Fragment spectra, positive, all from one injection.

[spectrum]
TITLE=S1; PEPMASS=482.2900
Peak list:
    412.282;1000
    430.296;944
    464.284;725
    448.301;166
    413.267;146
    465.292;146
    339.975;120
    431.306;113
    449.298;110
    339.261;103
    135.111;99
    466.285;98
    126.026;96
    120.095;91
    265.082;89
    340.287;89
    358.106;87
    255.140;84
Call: Losses from the precursor: H2S to 448.301. Low-mass fragments fit 135.111 C5H15N2O2+. RT = 7.9 min

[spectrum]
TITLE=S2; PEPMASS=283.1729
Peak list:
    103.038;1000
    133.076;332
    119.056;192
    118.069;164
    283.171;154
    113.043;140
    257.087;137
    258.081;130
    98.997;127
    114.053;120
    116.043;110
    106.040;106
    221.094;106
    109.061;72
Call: Best ion formula, uncertain: C12H27O7+. This scan alone may not settle the call. RT = 5.1 min

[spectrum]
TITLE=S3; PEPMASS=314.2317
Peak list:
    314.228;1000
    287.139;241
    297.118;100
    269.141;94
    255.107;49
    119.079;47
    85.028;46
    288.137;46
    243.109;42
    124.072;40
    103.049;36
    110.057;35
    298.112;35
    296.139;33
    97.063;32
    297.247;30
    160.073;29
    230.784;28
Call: Low-mass fragments fit 103.049 C3H7N2O2+, 85.028 C4H5O2+. RT = 7.5 min

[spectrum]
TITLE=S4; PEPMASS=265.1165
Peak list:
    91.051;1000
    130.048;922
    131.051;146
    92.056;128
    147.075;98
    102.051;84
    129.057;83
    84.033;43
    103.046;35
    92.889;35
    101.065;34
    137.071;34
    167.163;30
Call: Composition C13H17N2O4+; not identified further. This scan alone may not settle the call. Some main peaks are unassigned, so the spectrum may be mixed. RT = 5.2 min

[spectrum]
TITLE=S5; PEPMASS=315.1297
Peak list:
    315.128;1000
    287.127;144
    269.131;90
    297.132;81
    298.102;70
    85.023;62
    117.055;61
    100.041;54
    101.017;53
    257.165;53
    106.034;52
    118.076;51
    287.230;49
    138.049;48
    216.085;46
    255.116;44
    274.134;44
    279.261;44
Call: Low-mass fragments fit 117.055 C5H9O3+. RT = 7.8 min

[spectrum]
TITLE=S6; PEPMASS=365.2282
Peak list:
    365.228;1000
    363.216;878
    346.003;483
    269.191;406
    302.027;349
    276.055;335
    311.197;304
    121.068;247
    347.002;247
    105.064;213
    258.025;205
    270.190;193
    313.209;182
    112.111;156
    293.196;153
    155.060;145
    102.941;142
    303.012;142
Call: Losses from the precursor: 3 H2O to 311.197. Best ion formula, uncertain: C21H33O5+. The call may need more than this one scan. Some main peaks are unassigned, so the spectrum may be mixed. RT = 6.8 min

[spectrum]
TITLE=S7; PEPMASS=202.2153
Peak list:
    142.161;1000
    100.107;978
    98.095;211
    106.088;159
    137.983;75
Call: Likely formula C12H27NO ([M+H]+, ion C12H28NO+). Some main peaks are unassigned, so the spectrum may be mixed. RT = 7.9 min

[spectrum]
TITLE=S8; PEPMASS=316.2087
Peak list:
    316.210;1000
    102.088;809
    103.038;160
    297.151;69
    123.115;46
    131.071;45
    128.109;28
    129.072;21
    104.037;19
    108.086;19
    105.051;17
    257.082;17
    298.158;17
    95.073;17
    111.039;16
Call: Best ion formula, uncertain: C16H30NO5+. This scan alone may not settle the call. RT = 5.2 min

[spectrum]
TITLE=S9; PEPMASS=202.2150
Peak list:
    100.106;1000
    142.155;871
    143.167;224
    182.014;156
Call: Composition C12H28NO+; not identified further. This scan alone may not settle the call. Some main peaks are unassigned, so the spectrum may be mixed. RT = 7.3 min

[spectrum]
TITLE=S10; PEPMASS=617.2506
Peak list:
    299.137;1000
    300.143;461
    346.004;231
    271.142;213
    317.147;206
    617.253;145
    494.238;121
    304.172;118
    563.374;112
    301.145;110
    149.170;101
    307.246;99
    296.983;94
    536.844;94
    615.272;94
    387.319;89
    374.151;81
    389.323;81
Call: Best ion formula, uncertain: C33H37N4O8+. This scan alone may not settle the call. Estimated probability 0.78. RT = 8.2 min

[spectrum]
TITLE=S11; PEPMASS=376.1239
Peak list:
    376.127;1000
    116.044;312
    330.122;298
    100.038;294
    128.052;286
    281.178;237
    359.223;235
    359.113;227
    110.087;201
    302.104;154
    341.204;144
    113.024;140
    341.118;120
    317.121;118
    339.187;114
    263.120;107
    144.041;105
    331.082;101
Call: Losses from the precursor: CH2O2 to 330.122. Low-mass fragments fit 113.024 C5H5O3+. RT = 7.0 min

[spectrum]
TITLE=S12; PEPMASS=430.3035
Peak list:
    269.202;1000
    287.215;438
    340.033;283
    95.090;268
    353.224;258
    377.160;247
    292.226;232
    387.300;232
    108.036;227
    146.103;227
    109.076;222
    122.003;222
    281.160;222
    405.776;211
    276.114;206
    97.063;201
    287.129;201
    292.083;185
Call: Losses from the precursor: HNCO to 387.300. Low-mass fragments fit 109.076 C6H9N2+. RT = 8.0 min

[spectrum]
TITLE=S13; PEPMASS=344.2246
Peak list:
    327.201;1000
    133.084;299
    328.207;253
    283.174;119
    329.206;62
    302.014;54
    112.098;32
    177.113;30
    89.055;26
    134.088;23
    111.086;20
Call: [M+NH4]+ of C14H30O8; a weak lead is heptaethylene glycol, OCCOCCOCCOCCOCCOCCOCCO or something close to it. This ion alone may not settle the call. Estimated probability 0.51. RT = 5.3 min

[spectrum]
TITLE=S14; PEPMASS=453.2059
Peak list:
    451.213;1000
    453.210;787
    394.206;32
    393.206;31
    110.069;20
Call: Composition C18H38KO10+; not identified further. This ion alone may not settle the call. RT = 5.7 min

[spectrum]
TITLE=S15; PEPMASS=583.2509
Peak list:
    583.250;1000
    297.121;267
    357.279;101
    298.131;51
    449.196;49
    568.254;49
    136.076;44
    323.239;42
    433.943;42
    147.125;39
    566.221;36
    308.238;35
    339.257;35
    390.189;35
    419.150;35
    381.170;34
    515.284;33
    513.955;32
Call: Best ion formula, uncertain: C33H35N4O6+. Estimated probability 0.86. RT = 8.3 min

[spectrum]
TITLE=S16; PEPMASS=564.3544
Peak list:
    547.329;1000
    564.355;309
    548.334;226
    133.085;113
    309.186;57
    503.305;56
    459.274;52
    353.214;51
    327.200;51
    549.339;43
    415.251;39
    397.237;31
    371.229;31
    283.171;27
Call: Losses from the precursor: NH3 to 547.329. [M+NH4]+ of C24H50O13, probably dodecaethylene glycol, OCCOCCOCCOCCOCCOCCOCCOCCOCCOCCOCCOCCO. Likely class: Organooxygen compounds. Estimated probability 0.81. RT = 5.9 min.
Possible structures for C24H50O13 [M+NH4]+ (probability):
- 81% dodecaethylene glycol, OCCOCCOCCOCCOCCOCCOCCOCCOCCOCCOCCOCCO
- 19% other

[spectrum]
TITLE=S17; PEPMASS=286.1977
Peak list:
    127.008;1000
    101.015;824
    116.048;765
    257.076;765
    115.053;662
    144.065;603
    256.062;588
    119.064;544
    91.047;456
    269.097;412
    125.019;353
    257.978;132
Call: No confident match or formula. RT = 6.6 min

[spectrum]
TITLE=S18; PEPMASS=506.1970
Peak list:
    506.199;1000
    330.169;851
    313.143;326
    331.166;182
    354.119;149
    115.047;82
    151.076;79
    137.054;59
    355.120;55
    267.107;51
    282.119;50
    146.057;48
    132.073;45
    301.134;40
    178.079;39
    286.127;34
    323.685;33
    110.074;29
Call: Losses from the precursor: C6H8O6 to 330.169. Main product ions: 354.119 C16H20NO8+, 331.166 C23H23O2+, 330.169 C19H24NO4+, 313.143 C19H21O4+, 282.119 C10H20NO8+, 267.107 C10H19O8+. Likely formula C25H31NO10 ([M+H]+, ion C25H32NO10+). Estimated probability 0.84. RT = 5.5 min

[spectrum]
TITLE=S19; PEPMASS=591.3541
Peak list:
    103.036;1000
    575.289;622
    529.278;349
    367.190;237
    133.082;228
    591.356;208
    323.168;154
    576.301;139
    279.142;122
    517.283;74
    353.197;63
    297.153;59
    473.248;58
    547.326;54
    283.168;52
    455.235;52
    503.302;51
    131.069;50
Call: Best ion formula, uncertain: C26H55O14+. This scan alone may not settle the call. Some main peaks are unassigned, so the spectrum may be mixed. RT = 6.1 min

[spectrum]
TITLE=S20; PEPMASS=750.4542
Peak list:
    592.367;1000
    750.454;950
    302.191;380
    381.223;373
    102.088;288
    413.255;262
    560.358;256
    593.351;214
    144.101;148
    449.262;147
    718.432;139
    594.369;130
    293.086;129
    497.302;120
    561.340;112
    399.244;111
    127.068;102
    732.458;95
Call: Losses from the precursor: CH4O to 718.432. RT = 6.9 min

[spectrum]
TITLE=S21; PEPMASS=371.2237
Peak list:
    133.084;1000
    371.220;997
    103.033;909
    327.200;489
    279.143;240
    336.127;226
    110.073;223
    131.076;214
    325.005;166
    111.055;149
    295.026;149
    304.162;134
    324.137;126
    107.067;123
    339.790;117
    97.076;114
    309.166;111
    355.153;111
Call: Low-mass fragments fit 111.055 C5H7N2O+, 97.076 C5H9N2+. RT = 5.4 min

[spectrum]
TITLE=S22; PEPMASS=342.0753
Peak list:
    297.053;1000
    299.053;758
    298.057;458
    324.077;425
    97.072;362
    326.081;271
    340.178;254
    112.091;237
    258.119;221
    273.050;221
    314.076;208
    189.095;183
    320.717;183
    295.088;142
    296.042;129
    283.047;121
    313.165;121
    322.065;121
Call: Best ion formula, uncertain: C18H14ClFN3O+. This scan alone may not settle the call. Some main peaks are unassigned, so the spectrum may be mixed. RT = 6.5 min

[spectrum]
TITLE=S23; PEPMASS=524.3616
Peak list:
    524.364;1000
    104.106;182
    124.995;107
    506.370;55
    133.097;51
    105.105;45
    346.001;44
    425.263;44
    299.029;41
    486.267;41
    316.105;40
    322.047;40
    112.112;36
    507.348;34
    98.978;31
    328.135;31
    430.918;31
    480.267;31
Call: Low-mass fragments fit 112.112 C7H14N+, 104.106 C5H14NO+. RT = 8.0 min

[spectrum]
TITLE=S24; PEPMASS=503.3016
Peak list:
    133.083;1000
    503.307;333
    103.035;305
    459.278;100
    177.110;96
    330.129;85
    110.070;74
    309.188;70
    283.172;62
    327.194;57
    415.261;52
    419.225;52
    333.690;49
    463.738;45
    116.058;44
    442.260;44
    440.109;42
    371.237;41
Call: Composition C22H47O12+; not identified further. Some main peaks are unassigned, so the spectrum may be mixed. RT = 5.9 min

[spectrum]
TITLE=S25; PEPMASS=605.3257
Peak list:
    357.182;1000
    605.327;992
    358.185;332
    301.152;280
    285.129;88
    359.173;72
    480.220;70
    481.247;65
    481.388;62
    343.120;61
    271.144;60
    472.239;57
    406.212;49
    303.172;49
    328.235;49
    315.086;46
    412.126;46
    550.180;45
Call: Best ion formula, uncertain: C34H45N4O6+. Likely class: Tetrapyrroles and derivatives. This scan alone may not settle the call. Estimated probability 0.70. RT = 7.3 min

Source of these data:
Species: Homo sapiens
Acquired on: micrOTOF-Q II
Study design: Metabolomics and lipidomics of cells infected with SARS-CoV-2 to find biomarkers of the inflammatory condition.
Method: HPLC-MS, micrOTOF-Q II
Dataset: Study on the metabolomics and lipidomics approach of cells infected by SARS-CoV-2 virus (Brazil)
